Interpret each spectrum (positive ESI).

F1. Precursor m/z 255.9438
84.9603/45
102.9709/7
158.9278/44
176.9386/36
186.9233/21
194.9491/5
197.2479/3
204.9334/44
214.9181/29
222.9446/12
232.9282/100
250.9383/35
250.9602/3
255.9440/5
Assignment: Likely inorganic or metal-containing ion. Eluted at 3.1 min.

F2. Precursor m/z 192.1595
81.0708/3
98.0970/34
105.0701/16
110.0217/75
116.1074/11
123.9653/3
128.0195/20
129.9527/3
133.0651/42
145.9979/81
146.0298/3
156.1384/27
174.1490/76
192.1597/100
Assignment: Ion formula C9H22NO3+; adduct and structure open. Eluted at 0.7 min.

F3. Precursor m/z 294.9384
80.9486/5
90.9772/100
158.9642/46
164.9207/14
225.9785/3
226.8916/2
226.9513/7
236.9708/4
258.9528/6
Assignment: Likely inorganic or metal-containing ion. Eluted at 0.6 min.

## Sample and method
Mass spectrometer: Q Exactive
Study design: Twenty-five common xenobiotics were spiked at several amounts into coastal seawater and stored at pH 2 or pH 7 for 20 h. Samples were then extracted on PPL resin to test extraction efficiency and possible hydrolytic degradation.
Material: 25 xenobiotic standards
Run type: standard
Data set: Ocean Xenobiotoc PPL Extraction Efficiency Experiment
